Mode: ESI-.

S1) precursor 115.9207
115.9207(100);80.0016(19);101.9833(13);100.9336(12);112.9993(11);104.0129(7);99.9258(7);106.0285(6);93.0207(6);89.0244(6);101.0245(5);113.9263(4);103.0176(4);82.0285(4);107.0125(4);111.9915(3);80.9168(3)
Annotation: No confident formula. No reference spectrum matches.

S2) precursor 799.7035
399.3484(100) (C24H47O4-);400.3510(5)
Annotation: Tentative composition C48H95O8-. This ion alone may not settle the call. (p = 0.89).

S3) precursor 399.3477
399.3479(100) (C24H47O4- precursor);72.9931(27) (C2HO3-);202.0788(10)
Annotation: The ion is C24H47O4-. Likely class: Fatty Acyls. A better scan would help confirm this. (p = 0.98).

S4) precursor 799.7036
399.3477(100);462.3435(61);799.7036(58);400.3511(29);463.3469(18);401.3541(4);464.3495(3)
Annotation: The ion is C48H95O8-. This ion alone may not settle the call.

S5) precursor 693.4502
202.0788(100);383.3528(47) (C24H47O3-);145.9630(22);203.0821(17);446.3485(15);384.3562(12);115.9208(7);132.8679(7);126.9647(6);120.0316(6);671.4659(5);134.8652(5);144.9234(4);100.9336(4);693.4502(4) (C39H66O8P- precursor);80.0016(4);447.3519(4);112.9993(3);181.0717(3);101.9833(3);217.0658(3);672.4694(2)
Annotation: C39H66O8P-; most likely C39H67O8P as [M-H]-. No structure assigned. Likely class: Glycerophospholipids. A better scan would help confirm this. (p = 0.89).

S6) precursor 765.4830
765.4826(100) (C39H73O12S- precursor);80.9651(45) (HO3S-);94.9808(11) (CH3O3S-)
Annotation: Tentative composition C39H73O12S-. Likely class: Glycerolipids. A better scan would help confirm this. (p = 0.69).

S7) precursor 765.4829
202.0788(100);655.5270(26);145.9630(21);181.0717(19) (C6H13O6-);203.0821(17);765.4828(14) (C39H73O12S- precursor);656.5303(11);115.9208(10);89.0244(8) (C3H5O3-);179.0561(7) (C6H11O6-);126.9646(6);120.0316(6);144.9234(6);100.9337(6);132.8679(5);80.0016(5);101.0244(5) (C4H5O3-);638.5367(4);671.4658(4);134.8652(4);161.0455(4);112.9993(3)
Annotation: C39H73O12S-; most likely C39H74O12S as [M-H]-. No structure assigned. A better scan would help confirm this. (p = 0.89).

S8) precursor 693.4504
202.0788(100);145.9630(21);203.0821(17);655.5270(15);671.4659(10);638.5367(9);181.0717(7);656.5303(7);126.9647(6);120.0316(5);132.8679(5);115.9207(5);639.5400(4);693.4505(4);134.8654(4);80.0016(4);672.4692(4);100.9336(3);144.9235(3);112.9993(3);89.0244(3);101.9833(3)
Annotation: C39H66O8P-; most likely C39H67O8P as [M-H]-. No structure assigned. A better scan would help confirm this. (p = 0.89).

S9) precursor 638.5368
592.5314(100) (C37H70NO4-);593.5343(7);253.2535(5) (C17H33O-)
Annotation: The ion is C38H72NO6-. (p = 1.00).

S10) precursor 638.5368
592.5310(100) (C37H70NO4-);593.5339(7)
Annotation: The ion is C38H72NO6-. (p = 1.00).

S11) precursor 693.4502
693.4503(100) (C39H66O8P- precursor);277.2174(32) (C18H29O2-);279.2331(26) (C18H31O2-)
Annotation: C39H66O8P-; most likely C39H67O8P as [M-H]-. No structure assigned. Likely class: Glycerophospholipids. (p = 0.96).

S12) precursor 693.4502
693.4505(100) (C39H66O8P- precursor);277.2172(31) (C18H29O2-);279.2328(26) (C18H31O2-)
Annotation: C39H66O8P-; most likely C39H67O8P as [M-H]-. No structure assigned. Likely class: Glycerophospholipids. (p = 0.96).

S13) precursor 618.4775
618.4771(100) (C34H68NO6S- precursor);350.2367(16) (C17H36NO4S-);68.7206(5);392.2472(5) (C19H38NO5S-)
Annotation: C34H68NO6S-; most likely C34H69NO6S as [M-H]-. No structure assigned. Likely class: Fatty Acyls. (p = 0.99).
Candidates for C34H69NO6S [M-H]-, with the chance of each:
0.39 Sulfobacin A, CC(C)CCCCCCCCCCCC(O)CC(=O)NC(CS(=O)(=O)O)C(O)CCCCCCCCCCCC(C)C
0.61 other

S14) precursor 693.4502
693.4506(100) (C37H67NaO8P- precursor);277.2173(30) (C18H29O2-);279.2330(25) (C18H31O2-)
Annotation: Likely the lipid PA 34:2 (C37H69O8P, [M+Na-2H]-). This ion alone may not settle the call. (p = 0.81).

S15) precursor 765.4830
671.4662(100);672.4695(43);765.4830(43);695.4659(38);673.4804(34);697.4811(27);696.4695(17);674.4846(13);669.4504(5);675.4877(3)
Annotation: Tentative composition C39H73O12S-. A better scan would help confirm this. Some main peaks are unassigned, so the spectrum may be mixed.

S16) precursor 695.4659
695.4658(100) (C39H68O8P- precursor);279.2331(58) (C18H31O2-);415.2254(28) (C21H36O6P-)
Annotation: The ion is C39H68O8P-. Likely class: Glycerophospholipids. (p = 0.99).

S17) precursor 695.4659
695.4667(100) (C39H68O8P- precursor);279.2331(65) (C18H31O2-);415.2253(32) (C21H36O6P-)
Annotation: The ion is C39H68O8P-. Likely class: Glycerophospholipids. (p = 0.99).

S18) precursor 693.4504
78.9591(100) (O3P-);152.9959(87)
Annotation: Likely the lipid PA 34:2 (C37H69O8P, [M+Na-2H]-). This ion alone may not settle the call. (p = 0.74).

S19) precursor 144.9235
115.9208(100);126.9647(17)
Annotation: Likely inorganic or metal-containing ion. (p = 0.80).

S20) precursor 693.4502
693.4514(100) (C37H67NaO8P- precursor);277.2177(32) (C18H29O2-);279.2333(26) (C18H31O2-)
Annotation: Likely the lipid PA 34:2 (C37H69O8P, [M+Na-2H]-). This ion alone may not settle the call. (p = 0.82).

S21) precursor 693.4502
693.4510(100) (C37H67NaO8P- precursor);277.2175(30) (C18H29O2-);279.2332(26) (C18H31O2-)
Annotation: Likely the lipid PA 34:2 (C37H69O8P, [M+Na-2H]-). This ion alone may not settle the call. (p = 0.82).

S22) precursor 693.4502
693.4512(100) (C37H67NaO8P- precursor);277.2176(30) (C18H29O2-);279.2332(25) (C18H31O2-)
Annotation: Likely the lipid PA 34:2 (C37H69O8P, [M+Na-2H]-). This ion alone may not settle the call. (p = 0.82).
